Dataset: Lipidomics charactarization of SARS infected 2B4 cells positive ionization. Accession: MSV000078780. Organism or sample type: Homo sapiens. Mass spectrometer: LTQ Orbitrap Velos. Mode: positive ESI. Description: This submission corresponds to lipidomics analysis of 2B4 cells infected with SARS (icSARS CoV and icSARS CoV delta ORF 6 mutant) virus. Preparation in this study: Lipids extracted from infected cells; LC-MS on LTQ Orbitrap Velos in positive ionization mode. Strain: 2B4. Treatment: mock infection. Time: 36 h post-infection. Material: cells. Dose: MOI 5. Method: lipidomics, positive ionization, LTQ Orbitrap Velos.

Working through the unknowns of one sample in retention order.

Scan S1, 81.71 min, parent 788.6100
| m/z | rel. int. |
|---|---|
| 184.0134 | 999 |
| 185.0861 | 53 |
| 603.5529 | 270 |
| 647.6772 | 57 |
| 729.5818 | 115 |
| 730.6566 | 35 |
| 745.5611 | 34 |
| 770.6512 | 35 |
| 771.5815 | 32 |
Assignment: Likely the lipid PC 36:1 (C44H86NO8P, [M+H]+). A better scan would help confirm this. (p = 0.71).
Annotated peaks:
  184.0134 C7H7NO3P+

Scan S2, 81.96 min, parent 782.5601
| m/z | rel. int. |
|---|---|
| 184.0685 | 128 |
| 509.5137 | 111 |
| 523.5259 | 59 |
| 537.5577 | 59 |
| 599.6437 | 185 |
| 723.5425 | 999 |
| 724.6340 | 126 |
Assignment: Ion formula probably C44H81NO8P+. A better scan would help confirm this. Some main peaks are unassigned, so the spectrum may be mixed.

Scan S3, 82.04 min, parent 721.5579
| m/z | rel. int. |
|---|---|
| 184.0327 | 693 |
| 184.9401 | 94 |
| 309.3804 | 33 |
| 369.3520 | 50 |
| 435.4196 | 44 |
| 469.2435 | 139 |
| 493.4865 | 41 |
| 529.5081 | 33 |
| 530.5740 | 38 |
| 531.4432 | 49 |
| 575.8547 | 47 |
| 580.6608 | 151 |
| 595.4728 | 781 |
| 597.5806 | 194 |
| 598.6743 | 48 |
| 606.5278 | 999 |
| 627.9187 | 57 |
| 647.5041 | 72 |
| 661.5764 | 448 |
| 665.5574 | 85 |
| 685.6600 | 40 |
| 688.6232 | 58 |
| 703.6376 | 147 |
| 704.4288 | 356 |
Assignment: Ion formula probably C42H78N2O5P+. A better scan would help confirm this.

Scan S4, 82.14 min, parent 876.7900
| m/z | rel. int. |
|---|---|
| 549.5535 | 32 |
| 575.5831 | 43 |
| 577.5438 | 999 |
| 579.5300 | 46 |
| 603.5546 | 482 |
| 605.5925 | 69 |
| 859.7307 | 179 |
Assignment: Ion formula probably C55H106NO6+. A better scan would help confirm this.

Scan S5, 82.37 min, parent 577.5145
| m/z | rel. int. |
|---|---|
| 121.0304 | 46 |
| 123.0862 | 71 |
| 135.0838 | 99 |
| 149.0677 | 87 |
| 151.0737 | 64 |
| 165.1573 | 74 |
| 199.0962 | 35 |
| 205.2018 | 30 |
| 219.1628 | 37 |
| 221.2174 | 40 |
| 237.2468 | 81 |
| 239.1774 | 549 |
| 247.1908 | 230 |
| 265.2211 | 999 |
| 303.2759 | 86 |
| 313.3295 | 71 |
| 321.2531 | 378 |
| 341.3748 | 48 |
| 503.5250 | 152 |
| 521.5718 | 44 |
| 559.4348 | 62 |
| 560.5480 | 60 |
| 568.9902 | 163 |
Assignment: Ion formula probably C37H69O4+. A better scan would help confirm this.

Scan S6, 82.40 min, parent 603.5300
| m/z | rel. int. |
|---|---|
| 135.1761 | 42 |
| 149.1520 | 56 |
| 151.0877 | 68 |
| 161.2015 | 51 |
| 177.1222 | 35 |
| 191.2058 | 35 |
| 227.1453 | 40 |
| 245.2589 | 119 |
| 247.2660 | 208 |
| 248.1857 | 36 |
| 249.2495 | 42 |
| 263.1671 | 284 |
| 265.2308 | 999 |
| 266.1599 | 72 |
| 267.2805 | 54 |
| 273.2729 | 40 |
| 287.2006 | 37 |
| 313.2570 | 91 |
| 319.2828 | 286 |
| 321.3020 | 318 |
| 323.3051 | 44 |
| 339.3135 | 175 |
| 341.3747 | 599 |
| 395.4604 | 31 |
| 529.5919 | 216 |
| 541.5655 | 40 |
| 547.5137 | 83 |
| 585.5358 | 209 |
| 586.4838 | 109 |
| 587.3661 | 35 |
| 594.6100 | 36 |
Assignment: Ion formula probably C39H71O4+.

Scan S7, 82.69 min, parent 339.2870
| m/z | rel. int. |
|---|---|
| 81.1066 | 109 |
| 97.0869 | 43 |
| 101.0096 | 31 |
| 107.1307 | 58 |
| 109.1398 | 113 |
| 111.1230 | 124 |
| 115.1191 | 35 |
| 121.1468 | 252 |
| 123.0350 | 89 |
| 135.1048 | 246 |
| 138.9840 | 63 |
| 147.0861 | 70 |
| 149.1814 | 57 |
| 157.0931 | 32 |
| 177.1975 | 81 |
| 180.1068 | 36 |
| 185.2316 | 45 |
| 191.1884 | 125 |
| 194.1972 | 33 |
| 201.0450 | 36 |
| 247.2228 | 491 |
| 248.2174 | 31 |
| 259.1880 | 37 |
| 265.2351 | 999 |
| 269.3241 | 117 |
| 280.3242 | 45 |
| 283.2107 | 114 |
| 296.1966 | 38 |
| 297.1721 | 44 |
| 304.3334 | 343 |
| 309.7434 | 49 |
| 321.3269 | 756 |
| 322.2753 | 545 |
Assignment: Ion formula C21H39O3+; adduct and structure open. A better scan would help confirm this. Some main peaks are unassigned, so the spectrum may be mixed.

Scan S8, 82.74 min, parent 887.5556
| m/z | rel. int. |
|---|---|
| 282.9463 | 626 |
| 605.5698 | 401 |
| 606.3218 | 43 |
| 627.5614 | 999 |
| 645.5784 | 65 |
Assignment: Ion formula probably C47H84O13P+. A better scan would help confirm this.

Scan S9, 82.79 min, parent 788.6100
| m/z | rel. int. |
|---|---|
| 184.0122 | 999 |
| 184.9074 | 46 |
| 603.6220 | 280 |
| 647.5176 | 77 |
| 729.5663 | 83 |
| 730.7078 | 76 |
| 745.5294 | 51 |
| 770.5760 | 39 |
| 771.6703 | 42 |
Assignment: Ion formula probably C44H87NO8P+. (p = 0.67)

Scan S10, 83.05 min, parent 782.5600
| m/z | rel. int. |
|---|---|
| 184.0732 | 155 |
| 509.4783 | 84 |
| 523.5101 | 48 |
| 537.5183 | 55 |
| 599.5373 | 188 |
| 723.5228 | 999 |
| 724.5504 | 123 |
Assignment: A weak lead: PC O-34:2;O, C42H82NO8P, [M+Na]+. A better scan would help confirm this. (p = 0.61).
Annotated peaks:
  537.5183 C35H69O3+
  599.5373 C40H71O3+
  723.5228 C40H77NaO7P+

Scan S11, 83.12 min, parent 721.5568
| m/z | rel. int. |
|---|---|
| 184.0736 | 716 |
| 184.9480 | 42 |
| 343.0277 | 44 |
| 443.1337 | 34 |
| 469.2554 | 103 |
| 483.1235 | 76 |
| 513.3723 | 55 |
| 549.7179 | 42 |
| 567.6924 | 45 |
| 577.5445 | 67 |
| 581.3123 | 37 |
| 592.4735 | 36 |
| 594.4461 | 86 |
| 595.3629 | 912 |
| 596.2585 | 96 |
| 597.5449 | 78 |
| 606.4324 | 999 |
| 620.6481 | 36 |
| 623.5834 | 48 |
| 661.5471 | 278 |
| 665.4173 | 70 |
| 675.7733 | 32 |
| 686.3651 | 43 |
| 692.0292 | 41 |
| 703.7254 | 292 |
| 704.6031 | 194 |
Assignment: Ion formula probably C42H78N2O5P+. A better scan would help confirm this.

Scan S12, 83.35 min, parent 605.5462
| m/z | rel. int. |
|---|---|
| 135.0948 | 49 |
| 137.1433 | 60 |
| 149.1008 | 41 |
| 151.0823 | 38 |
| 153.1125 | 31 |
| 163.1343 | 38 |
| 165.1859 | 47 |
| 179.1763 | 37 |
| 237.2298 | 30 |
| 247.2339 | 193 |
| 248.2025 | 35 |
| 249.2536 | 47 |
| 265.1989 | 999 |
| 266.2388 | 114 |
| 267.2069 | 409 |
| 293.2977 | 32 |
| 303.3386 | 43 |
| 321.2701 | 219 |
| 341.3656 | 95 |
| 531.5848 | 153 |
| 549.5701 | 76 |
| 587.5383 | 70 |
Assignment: Ion formula C39H73O4+; adduct and structure open. A better scan would help confirm this.

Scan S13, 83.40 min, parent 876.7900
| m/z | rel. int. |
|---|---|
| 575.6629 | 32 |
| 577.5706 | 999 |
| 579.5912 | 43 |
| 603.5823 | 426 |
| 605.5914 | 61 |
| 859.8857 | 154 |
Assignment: Ion formula probably C55H106NO6+. A better scan would help confirm this. Some main peaks are unassigned, so the spectrum may be mixed.

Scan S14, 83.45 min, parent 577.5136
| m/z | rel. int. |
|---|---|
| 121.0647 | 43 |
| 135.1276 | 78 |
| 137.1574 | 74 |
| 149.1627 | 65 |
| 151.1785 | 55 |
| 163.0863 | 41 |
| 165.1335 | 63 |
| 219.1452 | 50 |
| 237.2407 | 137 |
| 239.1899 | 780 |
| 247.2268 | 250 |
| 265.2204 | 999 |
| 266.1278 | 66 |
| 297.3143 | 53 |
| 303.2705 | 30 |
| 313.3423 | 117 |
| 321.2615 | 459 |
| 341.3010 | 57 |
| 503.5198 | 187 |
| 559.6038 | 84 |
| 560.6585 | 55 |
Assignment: Ion formula probably C37H69O4+. A better scan would help confirm this.

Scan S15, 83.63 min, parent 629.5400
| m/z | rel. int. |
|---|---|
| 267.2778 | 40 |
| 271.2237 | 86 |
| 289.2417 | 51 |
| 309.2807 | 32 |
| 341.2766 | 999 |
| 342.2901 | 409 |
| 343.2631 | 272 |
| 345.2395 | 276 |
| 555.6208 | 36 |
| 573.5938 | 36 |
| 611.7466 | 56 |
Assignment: Tentative formulas, best first: C36H73N2O6+, score 0.27. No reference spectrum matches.

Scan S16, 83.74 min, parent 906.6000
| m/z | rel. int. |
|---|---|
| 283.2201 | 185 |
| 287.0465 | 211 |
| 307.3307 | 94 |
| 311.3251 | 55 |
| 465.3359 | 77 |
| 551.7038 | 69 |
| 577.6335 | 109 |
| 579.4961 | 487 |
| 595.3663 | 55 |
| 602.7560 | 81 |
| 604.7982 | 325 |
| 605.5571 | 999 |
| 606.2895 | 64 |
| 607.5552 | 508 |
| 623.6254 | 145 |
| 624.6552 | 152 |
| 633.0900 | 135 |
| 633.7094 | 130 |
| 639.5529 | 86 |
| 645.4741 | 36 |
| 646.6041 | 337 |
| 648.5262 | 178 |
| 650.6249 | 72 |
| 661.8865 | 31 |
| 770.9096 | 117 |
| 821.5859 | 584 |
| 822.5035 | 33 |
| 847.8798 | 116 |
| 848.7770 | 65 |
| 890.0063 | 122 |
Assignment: A weak lead: PI 38:3, C47H85O13P, [M+NH4]+. (p = 0.58).
Annotated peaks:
  579.4961 C36H67O5+
  605.5571 C36H78O4P+
  648.5262 C36H75NO6P+
  821.5859 C44H86O11P+
